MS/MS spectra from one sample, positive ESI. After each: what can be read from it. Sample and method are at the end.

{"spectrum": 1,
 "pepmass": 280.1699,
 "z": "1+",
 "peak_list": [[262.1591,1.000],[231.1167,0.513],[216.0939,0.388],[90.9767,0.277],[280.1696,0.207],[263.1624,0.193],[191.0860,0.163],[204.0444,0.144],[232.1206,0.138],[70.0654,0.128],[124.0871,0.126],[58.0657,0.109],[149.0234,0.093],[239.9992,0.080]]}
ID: Tentative composition C19H22NO+. This ion alone may not settle the call. Observed at 3.0 min.
Peak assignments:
  58.0657 = C3H8N+
  70.0654 = C4H8N+
  191.0860 = C15H11+ loss of C4H11NO
  216.0939 = C17H12+•
  231.1167 = C18H15+ loss of CH7NO
  262.1591 = C19H20N+ loss of H2O
  280.1696 = C19H22NO+ precursor

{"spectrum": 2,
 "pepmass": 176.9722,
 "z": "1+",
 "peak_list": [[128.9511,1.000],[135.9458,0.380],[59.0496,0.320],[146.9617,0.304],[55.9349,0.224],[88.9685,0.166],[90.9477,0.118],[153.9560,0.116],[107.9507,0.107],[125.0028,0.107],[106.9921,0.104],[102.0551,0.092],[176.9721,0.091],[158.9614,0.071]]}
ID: Likely inorganic or metal-containing ion. Observed at 3.0 min.

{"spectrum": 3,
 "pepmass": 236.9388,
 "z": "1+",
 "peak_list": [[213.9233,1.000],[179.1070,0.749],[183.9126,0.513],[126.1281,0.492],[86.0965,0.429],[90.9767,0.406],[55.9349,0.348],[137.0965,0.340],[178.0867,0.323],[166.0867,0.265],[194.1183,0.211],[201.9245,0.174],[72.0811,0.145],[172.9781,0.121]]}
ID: Likely inorganic or metal-containing ion. A better scan would help confirm this. Observed at 3.0 min.

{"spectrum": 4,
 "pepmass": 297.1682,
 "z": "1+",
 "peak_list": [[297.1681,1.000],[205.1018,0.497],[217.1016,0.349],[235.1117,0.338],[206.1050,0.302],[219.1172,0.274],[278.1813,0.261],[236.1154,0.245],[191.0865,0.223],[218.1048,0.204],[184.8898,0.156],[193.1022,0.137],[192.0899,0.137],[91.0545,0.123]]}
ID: Tentative composition C19H22NO2+. What was isolated is the M+1 isotope of that ion. Observed at 3.0 min.

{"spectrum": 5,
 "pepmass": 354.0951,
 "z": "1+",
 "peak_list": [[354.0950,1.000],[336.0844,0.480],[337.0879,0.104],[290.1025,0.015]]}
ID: C17H17NNaO6+; most likely C17H17NO6 as [M+Na]+. No structure assigned. Observed at 3.0 min.
Peak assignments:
  336.0844 = C17H15NNaO5+ loss of H2O
  354.0950 = C17H17NNaO6+ precursor

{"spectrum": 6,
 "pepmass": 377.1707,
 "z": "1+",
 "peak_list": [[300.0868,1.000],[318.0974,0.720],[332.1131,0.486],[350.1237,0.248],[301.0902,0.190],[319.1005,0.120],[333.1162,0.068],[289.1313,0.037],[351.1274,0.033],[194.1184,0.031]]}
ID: Tentative composition C19H25N2O6+. This ion alone may not settle the call. Observed at 3.0 min.
Peak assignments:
  300.0868 = C16H14NO5+ loss of C3H11NO
  318.0974 = C16H16NO6+ loss of C3H9N
  332.1131 = C17H18NO6+ loss of C2H7N

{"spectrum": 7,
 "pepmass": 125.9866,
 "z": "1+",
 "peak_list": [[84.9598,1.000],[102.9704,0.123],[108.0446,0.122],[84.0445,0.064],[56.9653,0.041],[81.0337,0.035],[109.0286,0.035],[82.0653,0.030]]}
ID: Probably not a sample metabolite as such: calcium adduct ion, CaC3H4NO2+. Observed at 3.0 min.

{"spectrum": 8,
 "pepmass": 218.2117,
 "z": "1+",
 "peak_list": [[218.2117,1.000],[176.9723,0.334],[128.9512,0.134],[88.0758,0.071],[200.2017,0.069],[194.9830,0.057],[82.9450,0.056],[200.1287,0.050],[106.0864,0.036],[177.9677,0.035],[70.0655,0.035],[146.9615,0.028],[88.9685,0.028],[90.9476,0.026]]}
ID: Composition C12H28NO2+; not identified further. Observed at 3.1 min.

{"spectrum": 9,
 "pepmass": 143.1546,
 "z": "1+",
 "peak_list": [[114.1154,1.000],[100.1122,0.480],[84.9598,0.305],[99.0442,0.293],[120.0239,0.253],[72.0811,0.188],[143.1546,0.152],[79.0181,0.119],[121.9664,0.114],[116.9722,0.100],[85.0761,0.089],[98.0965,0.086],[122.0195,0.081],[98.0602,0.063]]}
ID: C8H19N2+; most likely C8H18N2 as [M+H]+. No structure assigned. Observed at 3.1 min.
Peak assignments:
  72.0811 = C4H10N+ loss of C4H9N
  85.0761 = C4H9N2+ loss of C4H10
  98.0965 = C6H12N+ loss of C2H7N
  100.1122 = C6H14N+ loss of C2H5N
  143.1546 = C8H19N2+ precursor

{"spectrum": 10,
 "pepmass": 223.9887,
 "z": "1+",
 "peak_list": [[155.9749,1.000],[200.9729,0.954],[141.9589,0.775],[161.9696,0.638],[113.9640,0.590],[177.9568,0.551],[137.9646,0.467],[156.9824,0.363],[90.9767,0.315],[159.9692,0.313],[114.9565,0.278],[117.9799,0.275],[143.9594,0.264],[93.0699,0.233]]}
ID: Likely inorganic or metal-containing ion. Observed at 3.1 min.

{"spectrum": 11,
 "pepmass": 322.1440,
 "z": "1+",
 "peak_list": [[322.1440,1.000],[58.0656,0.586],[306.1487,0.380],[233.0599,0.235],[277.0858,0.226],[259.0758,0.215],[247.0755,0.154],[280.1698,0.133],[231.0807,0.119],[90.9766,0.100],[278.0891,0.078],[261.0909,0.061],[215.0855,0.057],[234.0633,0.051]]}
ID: C20H20NO3+; most likely C20H19NO3 as [M+H]+. No structure assigned. Observed at 3.1 min.
Peak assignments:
  58.0656 = C3H8N+
  215.0855 = C17H11+
  231.0807 = C17H11O+ loss of C3H9NO2
  233.0599 = C16H9O2+ loss of C4H11NO
  247.0755 = C17H11O2+ loss of C3H9NO
  259.0758 = C18H11O2+ loss of C2H9NO
  261.0909 = C18H13O2+ loss of C2H7NO
  277.0858 = C18H13O3+ loss of C2H7N
  322.1440 = C20H20NO3+ precursor

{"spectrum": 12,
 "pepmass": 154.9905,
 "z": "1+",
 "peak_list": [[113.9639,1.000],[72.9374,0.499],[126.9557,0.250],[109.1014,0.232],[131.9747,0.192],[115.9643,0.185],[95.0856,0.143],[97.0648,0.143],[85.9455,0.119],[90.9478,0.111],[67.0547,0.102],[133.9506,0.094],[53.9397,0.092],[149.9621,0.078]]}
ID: Likely inorganic or metal-containing ion. Observed at 3.1 min.

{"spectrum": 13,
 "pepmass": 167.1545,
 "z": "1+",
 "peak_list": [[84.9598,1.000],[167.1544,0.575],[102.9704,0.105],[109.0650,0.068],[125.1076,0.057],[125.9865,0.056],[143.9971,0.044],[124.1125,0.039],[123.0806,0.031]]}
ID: Tentative composition C10H19N2+. The call may need more than this one scan. Some main peaks are unassigned, so the spectrum may be mixed. Observed at 3.1 min.

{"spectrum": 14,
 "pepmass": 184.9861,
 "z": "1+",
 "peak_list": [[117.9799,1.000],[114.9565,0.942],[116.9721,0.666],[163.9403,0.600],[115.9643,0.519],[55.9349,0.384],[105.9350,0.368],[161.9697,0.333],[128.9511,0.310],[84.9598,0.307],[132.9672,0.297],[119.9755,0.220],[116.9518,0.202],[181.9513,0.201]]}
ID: Likely inorganic or metal-containing ion. Observed at 3.2 min.

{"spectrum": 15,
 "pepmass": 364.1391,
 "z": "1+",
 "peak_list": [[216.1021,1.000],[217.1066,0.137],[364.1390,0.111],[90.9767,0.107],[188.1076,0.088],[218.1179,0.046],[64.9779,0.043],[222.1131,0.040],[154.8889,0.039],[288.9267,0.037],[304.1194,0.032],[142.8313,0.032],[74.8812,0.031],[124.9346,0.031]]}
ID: Composition C18H22NO7+; not identified further. A better scan would help confirm this. Observed at 3.2 min.
Peak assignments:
  188.1076 = C12H14NO+
  216.1021 = C13H14NO2+
  218.1179 = C13H16NO2+
  222.1131 = C12H16NO3+
  364.1390 = C18H22NO7+ precursor

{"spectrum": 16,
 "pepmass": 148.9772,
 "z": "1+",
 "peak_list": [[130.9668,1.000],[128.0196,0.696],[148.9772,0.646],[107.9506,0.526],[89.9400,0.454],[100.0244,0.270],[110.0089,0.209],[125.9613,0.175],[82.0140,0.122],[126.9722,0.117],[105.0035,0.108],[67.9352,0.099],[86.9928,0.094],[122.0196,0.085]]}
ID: Likely inorganic or metal-containing ion. Observed at 3.2 min.

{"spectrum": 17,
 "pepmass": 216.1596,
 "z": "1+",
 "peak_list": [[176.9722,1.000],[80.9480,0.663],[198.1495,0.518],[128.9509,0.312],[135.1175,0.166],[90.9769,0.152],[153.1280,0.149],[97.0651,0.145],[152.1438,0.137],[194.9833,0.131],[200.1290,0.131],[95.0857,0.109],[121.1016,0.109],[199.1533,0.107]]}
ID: Composition C11H22NO3+; not identified further. Some main peaks are unassigned, so the spectrum may be mixed. Observed at 3.2 min.

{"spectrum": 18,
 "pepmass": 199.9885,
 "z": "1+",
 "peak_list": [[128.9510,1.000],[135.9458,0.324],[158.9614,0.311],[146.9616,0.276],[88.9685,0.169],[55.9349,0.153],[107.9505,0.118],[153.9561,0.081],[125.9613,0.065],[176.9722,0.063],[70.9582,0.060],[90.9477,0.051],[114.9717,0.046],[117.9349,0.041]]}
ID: Likely inorganic or metal-containing ion. Observed at 3.2 min.

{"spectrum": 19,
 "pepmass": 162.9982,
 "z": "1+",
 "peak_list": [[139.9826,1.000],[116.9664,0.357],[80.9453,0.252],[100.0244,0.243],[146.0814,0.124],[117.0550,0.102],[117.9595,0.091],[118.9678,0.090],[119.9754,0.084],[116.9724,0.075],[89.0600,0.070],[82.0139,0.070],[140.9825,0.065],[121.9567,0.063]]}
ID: Likely inorganic or metal-containing ion. Observed at 3.2 min.

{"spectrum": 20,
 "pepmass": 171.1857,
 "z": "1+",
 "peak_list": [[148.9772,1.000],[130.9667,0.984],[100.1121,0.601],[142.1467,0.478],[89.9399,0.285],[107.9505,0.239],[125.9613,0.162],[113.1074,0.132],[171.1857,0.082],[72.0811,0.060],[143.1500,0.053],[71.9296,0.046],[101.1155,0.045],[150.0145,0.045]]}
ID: Composition C10H23N2+; not identified further. A better scan would help confirm this. Some main peaks are unassigned, so the spectrum may be mixed. Observed at 3.3 min.

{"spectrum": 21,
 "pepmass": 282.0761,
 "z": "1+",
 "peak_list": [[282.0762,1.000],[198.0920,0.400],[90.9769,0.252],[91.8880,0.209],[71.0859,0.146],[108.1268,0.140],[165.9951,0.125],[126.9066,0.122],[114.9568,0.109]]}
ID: Tentative composition C16H12NO4+. This ion alone may not settle the call. Observed at 3.3 min.

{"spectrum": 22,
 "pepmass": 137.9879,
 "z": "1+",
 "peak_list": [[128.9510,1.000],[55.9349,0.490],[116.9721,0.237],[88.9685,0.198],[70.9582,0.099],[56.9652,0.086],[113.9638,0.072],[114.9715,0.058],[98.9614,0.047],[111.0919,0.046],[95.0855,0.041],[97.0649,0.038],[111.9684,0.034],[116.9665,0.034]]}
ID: Likely inorganic or metal-containing ion. Observed at 3.3 min.

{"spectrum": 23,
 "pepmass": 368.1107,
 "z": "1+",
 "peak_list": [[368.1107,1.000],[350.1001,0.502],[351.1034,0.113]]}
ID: C18H19NNaO6+; most likely C18H19NO6 as [M+Na]+. No structure assigned. This ion alone may not settle the call. Observed at 3.3 min.
Peak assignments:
  350.1001 = C18H17NNaO5+ loss of H2O
  368.1107 = C18H19NNaO6+ precursor

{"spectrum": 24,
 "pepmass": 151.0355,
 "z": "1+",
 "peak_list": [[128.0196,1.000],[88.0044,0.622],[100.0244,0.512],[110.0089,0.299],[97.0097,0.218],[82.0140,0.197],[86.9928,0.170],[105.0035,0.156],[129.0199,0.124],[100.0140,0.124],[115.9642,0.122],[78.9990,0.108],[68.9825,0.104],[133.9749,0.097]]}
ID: Probably not a sample metabolite as such: magnesium adduct ion, MgC5H7N2O2+. A better scan would help confirm this. Observed at 3.3 min.

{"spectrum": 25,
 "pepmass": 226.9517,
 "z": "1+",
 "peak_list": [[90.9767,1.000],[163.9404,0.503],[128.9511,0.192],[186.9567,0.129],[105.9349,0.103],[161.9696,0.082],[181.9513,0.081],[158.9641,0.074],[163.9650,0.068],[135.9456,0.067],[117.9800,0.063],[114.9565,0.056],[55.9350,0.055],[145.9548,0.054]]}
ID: Likely inorganic or metal-containing ion. Observed at 3.4 min.

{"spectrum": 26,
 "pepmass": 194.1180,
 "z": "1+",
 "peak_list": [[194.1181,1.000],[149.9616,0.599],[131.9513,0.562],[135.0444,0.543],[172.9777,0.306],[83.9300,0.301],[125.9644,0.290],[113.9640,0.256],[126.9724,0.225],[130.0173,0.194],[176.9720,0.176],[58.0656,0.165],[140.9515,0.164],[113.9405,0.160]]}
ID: Tentative composition C11H16NO2+. The call may need more than this one scan. Some main peaks are unassigned, so the spectrum may be mixed. Observed at 3.4 min.

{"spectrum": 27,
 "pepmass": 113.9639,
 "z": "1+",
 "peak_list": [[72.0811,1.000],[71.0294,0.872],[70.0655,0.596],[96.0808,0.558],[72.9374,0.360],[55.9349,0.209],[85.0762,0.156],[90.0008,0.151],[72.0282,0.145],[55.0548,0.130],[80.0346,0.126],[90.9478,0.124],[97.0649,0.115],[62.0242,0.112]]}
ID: Probably not a sample metabolite as such: iron adduct ion, FeC2H4NO+. A better scan would help confirm this. Observed at 3.4 min.

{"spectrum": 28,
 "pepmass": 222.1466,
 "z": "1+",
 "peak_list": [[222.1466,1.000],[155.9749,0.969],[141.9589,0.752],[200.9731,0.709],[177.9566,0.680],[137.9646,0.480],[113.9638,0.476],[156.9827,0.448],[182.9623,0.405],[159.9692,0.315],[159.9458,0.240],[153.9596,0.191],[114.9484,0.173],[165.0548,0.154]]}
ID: Likely inorganic or metal-containing ion. Observed at 3.4 min.

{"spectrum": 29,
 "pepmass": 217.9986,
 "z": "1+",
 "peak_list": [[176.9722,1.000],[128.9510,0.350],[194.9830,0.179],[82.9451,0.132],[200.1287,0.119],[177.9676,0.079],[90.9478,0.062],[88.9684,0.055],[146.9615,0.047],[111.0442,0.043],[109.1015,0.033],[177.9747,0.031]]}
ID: Likely inorganic or metal-containing ion. Observed at 3.4 min.

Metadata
Instrument: Q Exactive
Study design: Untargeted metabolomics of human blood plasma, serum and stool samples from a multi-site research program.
Sample metadata: run type: standard
Title: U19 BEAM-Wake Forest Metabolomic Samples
Tags: Serum, Plasma, Fecal
Repository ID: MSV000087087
